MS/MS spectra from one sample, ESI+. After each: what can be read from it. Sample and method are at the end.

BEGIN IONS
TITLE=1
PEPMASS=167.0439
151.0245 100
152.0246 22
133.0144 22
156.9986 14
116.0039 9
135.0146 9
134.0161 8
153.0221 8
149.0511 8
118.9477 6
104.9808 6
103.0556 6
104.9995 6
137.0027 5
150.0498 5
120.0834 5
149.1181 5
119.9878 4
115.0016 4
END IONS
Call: Tentative formulas, best first: C7H7N2O3+ (24% of fragment height). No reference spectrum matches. RT = 1078 s

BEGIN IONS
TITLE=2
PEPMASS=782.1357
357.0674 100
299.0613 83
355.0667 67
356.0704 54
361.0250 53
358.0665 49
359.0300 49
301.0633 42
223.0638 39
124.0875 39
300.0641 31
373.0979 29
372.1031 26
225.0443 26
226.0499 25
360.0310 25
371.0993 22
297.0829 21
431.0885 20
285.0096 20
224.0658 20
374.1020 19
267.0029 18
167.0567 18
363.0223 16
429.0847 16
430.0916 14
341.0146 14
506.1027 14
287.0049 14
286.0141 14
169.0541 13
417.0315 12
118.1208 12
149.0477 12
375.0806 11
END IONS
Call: By mass alone: 118.1208 C6H16NO+. Formula: undetermined. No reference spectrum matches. RT = 805 s

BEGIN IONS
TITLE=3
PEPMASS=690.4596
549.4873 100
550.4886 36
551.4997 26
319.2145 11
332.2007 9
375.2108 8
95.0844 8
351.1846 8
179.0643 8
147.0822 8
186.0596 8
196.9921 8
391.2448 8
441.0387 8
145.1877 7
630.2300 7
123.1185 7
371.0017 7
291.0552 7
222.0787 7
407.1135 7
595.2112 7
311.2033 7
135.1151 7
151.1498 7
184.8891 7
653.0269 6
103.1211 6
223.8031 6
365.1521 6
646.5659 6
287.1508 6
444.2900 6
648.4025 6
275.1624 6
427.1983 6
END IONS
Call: By mass alone: 151.1498 C11H19+, 123.1185 C9H15+, 103.1211 C5H15N2+. Formula: undetermined. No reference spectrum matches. RT = 669 s

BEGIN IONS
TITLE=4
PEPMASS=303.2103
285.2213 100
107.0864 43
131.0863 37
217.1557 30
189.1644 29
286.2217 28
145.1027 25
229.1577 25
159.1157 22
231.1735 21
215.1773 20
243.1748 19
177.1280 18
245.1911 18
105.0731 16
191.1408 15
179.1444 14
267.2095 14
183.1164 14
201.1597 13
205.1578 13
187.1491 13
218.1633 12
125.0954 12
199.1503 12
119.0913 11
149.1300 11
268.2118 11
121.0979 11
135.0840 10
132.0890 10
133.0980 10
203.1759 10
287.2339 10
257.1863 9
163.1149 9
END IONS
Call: By mass alone: 107.0864 C8H11+. Formula: undetermined. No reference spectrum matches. RT = 695 s

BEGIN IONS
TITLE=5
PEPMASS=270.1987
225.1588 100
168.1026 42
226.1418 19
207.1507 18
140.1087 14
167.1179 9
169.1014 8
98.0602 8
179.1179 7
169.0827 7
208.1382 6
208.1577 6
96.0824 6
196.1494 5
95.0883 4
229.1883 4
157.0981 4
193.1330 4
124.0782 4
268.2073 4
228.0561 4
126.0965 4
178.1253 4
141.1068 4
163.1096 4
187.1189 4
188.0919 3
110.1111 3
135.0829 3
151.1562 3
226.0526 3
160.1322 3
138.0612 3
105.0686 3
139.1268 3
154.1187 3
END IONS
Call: By mass alone: 96.0824 C6H10N+. Formula: undetermined. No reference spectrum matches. RT = 718 s

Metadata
Study organism: Colostethus panamansis
MS platform: maXis
This injection: medium: R2A broth; extract: ethyl acetate; setting: dorsal skin
Study: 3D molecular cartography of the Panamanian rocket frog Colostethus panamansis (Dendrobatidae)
Keywords: Colostethus panamansis, 3D molecular cartography, skin-associated bacteria
Accession: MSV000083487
